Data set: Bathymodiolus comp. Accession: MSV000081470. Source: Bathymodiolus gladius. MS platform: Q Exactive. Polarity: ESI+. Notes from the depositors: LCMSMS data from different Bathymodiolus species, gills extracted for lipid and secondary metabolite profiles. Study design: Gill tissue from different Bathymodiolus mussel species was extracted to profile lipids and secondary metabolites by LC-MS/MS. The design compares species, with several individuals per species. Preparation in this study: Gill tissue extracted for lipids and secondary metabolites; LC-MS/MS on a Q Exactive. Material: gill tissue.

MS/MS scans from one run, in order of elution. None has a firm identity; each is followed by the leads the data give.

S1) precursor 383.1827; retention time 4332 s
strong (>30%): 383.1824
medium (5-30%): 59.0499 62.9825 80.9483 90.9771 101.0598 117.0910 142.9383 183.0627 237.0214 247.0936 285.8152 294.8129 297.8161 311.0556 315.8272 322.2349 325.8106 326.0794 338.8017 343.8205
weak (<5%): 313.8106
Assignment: Low-mass fragments fit 117.0910 C6H13O2+, 101.0598 C5H9O2+.

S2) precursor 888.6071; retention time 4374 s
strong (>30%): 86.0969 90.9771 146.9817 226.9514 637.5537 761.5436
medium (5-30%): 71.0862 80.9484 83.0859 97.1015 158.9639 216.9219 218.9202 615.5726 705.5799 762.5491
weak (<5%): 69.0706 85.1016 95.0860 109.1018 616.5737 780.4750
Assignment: Low-mass fragments fit 97.1015 C7H13+, 86.0969 C5H12N+, 83.0859 C6H11+, 71.0862 C5H11+. Possible markers: 86.0969 (leucine or isoleucine immonium).

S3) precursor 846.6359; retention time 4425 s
strong (>30%): 86.0969 [C5H12N+] 90.9770 97.1017 [C7H13+] 146.9818 [C2H5NaO4P+] 158.9642 216.9229 226.9516 663.5702
medium (5-30%): 69.0705 [C5H9+] 71.0862 [C5H11+] 80.9484 83.0861 [C6H11+] 95.0860 [C7H11+] 111.1171 [C8H15+] 218.9205 595.4679 641.5839 664.5727 787.5574
weak (<5%): 81.0704 [C6H9+] 85.1018 [C6H13+] 109.1016 [C8H13+]
Assignment: Best ion formula, uncertain: C48H90NNaO7P+. The call may need more than this one scan.

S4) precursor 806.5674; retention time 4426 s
strong (>30%): 86.0970 [C5H12N+] 90.9771 146.9817 [C2H5NaO4P+] 226.9519 623.5018
medium (5-30%): 57.0706 [C4H9+] 80.9484 95.0864 [C7H11+] 120.9665 158.9642 164.0087 [C2H8NNaO4P+] 216.9227 491.2582 601.5168 [C37H70NaO4+] 622.4832 624.5015
weak (<5%): 67.0551 [C5H7+] 69.0705 [C5H9+] 218.9192 313.2763 339.1594 [C21H23O4+] 747.5186
Assignment: Likely the lipid PC 36:3 (C44H82NO8P, [M+Na]+).

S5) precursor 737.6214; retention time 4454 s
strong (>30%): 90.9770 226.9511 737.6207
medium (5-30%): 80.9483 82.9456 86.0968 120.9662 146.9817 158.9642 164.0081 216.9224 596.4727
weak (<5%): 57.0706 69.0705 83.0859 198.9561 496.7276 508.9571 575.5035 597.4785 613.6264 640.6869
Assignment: Low-mass fragments fit 86.0968 C5H12N+, 83.0859 C6H11+, 69.0705 C5H9+.

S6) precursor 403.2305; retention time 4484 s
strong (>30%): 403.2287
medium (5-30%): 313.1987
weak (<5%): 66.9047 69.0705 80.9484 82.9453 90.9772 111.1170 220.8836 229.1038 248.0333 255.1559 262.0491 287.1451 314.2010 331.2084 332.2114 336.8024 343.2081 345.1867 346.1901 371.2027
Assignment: Low-mass fragments fit 111.1170 C8H15+, 69.0705 C5H9+.

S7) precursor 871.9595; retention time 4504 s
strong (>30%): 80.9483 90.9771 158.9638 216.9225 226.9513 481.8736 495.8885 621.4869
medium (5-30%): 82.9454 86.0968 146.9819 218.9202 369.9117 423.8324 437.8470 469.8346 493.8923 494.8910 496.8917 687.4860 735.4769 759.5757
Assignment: Low-mass fragments fit 86.0968 C5H12N+.

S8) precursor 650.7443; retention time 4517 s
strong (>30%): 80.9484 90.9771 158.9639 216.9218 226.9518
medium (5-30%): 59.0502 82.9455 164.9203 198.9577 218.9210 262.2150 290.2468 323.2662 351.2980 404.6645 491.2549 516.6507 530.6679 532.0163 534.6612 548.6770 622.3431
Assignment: Reads as inorganic or metal-containing ion.

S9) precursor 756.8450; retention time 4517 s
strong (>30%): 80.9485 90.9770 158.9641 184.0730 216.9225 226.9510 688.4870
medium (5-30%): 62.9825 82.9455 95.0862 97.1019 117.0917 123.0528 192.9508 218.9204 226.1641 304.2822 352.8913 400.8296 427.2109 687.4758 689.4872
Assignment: Low-mass fragments fit 117.0917 C6H13O2+, 97.1019 C7H13+, 95.0862 C7H11+.

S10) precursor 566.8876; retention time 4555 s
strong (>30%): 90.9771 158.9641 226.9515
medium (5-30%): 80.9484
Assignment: Reads as inorganic or metal-containing ion.

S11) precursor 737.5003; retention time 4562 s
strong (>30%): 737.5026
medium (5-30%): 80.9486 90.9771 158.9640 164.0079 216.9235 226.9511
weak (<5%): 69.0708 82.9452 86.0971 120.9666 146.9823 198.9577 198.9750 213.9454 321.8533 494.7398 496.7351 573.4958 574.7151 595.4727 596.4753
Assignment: Low-mass fragments fit 86.0971 C5H12N+.

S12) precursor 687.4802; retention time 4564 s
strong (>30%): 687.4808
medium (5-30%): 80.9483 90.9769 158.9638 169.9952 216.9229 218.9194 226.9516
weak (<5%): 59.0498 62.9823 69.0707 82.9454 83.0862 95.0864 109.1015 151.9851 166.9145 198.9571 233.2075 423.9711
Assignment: Low-mass fragments fit 109.1015 C8H13+, 83.0862 C6H11+, 59.0498 C3H7O+.

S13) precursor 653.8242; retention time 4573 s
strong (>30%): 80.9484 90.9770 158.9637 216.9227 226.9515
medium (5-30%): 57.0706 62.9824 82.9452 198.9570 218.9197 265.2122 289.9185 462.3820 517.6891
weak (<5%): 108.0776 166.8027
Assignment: Reads as inorganic or metal-containing ion.

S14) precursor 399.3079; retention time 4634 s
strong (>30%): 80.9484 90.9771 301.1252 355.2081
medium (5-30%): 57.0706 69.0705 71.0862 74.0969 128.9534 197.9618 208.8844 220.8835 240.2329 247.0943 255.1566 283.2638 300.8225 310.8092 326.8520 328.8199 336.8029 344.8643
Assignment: Low-mass fragments fit 74.0969 C4H12N+, 71.0862 C5H11+, 69.0705 C5H9+.

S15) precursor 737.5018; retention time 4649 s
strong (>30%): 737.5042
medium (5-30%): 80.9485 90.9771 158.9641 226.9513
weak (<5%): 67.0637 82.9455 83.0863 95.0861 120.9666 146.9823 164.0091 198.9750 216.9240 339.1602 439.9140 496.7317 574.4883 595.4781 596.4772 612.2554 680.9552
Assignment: Low-mass fragments fit 95.0861 C7H11+, 83.0863 C6H11+.

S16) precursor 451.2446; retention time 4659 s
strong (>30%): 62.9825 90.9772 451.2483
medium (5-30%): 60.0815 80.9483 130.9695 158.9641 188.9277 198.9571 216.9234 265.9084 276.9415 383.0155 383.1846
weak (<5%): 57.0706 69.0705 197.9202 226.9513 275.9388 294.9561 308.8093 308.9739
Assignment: Low-mass fragments fit 69.0705 C5H9+, 60.0815 C3H10N+, 57.0706 C4H9+.

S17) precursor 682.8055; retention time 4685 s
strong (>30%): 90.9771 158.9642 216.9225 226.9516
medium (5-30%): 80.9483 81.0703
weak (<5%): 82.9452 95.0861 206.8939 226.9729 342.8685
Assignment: Reads as inorganic or metal-containing ion.

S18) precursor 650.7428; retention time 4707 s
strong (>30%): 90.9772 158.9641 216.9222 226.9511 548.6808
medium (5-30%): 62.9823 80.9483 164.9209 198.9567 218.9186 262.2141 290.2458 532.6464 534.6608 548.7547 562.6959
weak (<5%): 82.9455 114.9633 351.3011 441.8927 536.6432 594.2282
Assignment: Reads as inorganic or metal-containing ion.

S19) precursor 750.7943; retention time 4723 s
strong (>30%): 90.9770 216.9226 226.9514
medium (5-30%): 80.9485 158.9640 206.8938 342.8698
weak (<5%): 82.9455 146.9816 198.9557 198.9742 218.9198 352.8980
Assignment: Likely salt cluster ion: C9H9O18Cl2Na12+.
